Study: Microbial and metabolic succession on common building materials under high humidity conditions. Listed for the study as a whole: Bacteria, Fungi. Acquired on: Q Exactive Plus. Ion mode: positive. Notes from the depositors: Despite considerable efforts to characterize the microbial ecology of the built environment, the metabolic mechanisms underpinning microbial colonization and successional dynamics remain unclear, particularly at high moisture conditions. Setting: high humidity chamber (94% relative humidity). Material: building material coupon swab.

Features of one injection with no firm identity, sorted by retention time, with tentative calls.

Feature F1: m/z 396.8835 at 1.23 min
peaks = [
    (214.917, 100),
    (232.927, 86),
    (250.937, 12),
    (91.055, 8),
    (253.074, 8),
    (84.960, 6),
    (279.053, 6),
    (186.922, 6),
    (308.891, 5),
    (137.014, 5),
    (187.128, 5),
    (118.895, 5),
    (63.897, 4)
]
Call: Reads as inorganic or metal-containing ion.

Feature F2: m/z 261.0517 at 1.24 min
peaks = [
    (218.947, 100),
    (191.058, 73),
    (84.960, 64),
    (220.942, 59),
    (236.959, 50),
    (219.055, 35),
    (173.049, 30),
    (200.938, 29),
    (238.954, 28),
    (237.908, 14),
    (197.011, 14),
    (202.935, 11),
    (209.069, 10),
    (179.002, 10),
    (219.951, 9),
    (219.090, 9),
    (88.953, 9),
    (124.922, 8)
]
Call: Probably not a sample metabolite as such: iron adduct ion, FeC8H17N2O4+.

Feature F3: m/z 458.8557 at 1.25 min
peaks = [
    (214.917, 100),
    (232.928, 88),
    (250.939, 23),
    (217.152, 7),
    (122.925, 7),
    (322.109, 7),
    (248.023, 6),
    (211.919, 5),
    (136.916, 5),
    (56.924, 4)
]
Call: Reads as inorganic or metal-containing ion.

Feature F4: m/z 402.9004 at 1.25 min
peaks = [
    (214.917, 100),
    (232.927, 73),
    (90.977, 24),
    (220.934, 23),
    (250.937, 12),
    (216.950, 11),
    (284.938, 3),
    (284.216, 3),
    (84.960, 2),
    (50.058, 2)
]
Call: Reads as inorganic or metal-containing ion.

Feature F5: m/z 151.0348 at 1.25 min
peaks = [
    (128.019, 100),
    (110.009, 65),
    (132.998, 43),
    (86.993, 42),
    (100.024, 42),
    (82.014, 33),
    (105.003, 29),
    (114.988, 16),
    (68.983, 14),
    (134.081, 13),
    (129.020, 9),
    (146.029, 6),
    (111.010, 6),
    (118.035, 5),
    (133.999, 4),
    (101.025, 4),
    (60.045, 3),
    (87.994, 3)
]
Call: Probably not a sample metabolite as such: magnesium adduct ion, MgC5H7N2O2+.

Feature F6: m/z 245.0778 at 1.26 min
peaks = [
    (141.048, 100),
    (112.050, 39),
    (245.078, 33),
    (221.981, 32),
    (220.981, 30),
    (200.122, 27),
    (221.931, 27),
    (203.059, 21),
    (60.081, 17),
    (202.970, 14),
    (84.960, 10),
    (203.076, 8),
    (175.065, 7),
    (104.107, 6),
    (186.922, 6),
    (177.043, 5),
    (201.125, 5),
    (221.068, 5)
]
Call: Ion formula probably C12H14NaO4+. Another ion of the same compound would help confirm this. Some main peaks are unassigned, so the spectrum may be mixed.

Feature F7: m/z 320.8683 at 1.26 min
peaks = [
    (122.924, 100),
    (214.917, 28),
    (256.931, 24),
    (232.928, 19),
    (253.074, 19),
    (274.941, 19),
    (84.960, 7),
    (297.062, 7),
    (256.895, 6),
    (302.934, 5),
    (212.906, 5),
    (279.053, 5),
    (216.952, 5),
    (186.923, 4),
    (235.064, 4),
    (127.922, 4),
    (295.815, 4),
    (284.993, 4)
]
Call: Reads as inorganic or metal-containing ion.

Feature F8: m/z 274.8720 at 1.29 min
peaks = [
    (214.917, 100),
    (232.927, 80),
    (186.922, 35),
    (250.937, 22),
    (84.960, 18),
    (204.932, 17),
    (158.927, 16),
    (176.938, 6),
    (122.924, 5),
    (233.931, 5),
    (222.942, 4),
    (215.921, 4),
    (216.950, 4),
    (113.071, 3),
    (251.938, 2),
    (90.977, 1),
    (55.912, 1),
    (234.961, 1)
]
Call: Reads as inorganic or metal-containing ion.

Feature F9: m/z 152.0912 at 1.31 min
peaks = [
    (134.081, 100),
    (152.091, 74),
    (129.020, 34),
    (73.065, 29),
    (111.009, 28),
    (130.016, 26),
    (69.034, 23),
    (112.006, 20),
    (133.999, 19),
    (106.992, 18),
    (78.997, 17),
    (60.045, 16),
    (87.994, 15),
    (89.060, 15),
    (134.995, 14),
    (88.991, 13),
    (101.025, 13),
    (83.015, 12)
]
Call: The ion is C5H14NO4+.

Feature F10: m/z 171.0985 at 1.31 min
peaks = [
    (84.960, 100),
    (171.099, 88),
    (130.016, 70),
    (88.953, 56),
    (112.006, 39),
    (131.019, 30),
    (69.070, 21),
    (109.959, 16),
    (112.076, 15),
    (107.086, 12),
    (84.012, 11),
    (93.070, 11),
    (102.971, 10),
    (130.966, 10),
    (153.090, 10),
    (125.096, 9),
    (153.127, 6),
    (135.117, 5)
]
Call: Ion formula probably C7H16NaO3+. Another ion of the same compound would help confirm this. Some main peaks are unassigned, so the spectrum may be mixed.

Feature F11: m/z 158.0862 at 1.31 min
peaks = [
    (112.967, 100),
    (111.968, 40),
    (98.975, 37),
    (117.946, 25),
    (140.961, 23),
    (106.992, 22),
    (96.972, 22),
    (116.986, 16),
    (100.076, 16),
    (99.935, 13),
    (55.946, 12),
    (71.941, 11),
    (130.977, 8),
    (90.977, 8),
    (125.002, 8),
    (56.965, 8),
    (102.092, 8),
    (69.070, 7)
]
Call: Ion formula probably C6H14NaO3+. The selected precursor is its M+1 isotope peak.

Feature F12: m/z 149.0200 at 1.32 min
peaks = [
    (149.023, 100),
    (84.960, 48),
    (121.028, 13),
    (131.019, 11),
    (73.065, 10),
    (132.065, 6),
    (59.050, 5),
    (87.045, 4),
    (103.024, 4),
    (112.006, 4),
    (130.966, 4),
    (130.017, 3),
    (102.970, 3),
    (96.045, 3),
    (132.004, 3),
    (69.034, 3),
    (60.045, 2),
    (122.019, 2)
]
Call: Fragments with one fitting formula: 69.034 C4H5O+. No formula scored well. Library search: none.

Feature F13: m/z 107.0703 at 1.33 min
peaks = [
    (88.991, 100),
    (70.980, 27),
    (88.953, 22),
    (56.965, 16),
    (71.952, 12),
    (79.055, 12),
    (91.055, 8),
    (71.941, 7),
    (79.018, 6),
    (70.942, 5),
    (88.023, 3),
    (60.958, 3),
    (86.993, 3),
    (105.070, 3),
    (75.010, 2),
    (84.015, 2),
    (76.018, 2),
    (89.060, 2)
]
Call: Ion formula probably C4H11O3+. Another ion of the same compound would help confirm this. Some main peaks are unassigned, so the spectrum may be mixed.

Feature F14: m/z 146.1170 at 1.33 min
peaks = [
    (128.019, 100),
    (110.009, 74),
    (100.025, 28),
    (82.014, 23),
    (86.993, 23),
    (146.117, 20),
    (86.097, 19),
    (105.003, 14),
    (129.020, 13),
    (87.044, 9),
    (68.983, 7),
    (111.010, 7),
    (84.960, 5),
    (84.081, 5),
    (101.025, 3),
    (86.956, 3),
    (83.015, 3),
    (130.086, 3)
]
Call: Ion formula probably C7H16NO2+. Some main peaks are unassigned, so the spectrum may be mixed.

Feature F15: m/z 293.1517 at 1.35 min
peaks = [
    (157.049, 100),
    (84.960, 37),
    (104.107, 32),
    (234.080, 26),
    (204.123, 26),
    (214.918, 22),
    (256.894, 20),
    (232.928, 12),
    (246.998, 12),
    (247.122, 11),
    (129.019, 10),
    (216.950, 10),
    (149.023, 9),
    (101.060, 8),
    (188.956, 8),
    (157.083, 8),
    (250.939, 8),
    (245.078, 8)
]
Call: Precursor loses C3H9N to 234.080. Fragments with one fitting formula: 129.019 C5H5O4+, 104.107 C5H14NO+, 101.060 C5H9O2+. No formula scored well. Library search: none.

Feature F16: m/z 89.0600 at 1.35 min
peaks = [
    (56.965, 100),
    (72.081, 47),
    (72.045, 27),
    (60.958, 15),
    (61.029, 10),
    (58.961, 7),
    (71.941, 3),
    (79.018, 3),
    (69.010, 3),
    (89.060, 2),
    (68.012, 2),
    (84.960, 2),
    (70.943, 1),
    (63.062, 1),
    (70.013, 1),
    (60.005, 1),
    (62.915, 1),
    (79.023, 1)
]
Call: The ion is C4H9O2+. This scan alone may not settle the call. Some main peaks are unassigned, so the spectrum may be mixed.

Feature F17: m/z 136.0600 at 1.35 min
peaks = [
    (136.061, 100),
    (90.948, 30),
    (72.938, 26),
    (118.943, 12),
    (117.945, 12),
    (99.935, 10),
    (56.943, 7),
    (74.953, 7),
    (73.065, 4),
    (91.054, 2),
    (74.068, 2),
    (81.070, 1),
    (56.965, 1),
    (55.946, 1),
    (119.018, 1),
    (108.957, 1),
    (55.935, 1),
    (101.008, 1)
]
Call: Ion formula probably C4H10NO4+.

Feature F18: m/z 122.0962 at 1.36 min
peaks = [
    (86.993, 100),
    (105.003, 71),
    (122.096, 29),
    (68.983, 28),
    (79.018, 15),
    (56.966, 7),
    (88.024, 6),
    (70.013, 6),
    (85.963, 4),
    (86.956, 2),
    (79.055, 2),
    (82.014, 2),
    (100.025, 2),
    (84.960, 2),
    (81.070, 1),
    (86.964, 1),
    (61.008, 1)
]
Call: Ion formula probably C8H12N+. This scan alone may not settle the call. Some main peaks are unassigned, so the spectrum may be mixed.

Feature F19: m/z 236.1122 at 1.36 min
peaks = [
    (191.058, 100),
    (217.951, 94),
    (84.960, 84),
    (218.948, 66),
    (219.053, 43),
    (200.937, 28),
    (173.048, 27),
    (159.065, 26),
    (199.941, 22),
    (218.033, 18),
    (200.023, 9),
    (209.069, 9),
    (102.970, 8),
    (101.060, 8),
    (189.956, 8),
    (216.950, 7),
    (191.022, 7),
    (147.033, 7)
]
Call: Ion C9H18NO6+, likely [M+NH4]+ of C9H14O6; structure open. Some main peaks are unassigned, so the spectrum may be mixed.

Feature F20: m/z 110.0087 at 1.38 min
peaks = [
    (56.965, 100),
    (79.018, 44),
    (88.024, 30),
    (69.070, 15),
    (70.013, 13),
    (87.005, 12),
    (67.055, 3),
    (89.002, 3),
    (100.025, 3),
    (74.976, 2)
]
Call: No formula scored well. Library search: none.

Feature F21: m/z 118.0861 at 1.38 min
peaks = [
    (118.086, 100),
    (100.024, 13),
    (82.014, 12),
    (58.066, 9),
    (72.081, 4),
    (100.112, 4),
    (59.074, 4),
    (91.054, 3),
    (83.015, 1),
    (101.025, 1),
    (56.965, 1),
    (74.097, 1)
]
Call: The ion is C5H12NO2+.

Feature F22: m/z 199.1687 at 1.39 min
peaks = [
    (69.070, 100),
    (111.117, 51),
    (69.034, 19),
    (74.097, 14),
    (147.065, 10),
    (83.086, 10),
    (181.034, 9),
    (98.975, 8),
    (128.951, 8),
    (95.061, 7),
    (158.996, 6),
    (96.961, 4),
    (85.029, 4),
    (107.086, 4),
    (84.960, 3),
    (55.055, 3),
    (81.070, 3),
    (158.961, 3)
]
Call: Ion C12H23O2+, likely [M+H]+ of C12H22O2; structure open.
Fragment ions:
  69.034 = C4H5O+
  69.070 = C5H9+
  83.086 = C6H11+
  111.117 = C8H15+ loss of C4H8O2

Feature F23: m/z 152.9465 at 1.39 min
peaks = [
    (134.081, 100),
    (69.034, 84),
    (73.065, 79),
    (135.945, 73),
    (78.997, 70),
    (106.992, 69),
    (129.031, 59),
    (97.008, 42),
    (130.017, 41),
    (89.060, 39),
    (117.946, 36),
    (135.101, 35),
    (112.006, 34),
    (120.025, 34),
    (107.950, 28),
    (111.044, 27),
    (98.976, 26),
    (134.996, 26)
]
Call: No formula scored well. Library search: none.

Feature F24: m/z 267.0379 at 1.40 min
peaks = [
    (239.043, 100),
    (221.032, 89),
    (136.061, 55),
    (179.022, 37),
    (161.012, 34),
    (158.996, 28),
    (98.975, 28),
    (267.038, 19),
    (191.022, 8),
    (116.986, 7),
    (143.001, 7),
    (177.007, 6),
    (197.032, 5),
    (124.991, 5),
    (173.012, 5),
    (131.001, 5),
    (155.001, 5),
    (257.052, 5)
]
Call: Reads as metal adduct ion.

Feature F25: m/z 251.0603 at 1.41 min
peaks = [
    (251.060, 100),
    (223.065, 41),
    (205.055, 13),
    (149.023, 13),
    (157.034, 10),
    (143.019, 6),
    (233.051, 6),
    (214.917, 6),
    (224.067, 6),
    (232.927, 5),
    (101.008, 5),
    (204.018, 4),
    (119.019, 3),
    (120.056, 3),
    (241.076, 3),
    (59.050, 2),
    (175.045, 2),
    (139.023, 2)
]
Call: Precursor loses H2O to 233.051, CO to 223.065, CH2O2 to 205.055. Fragments with one fitting formula: 59.050 C3H7O+. No formula scored well. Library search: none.
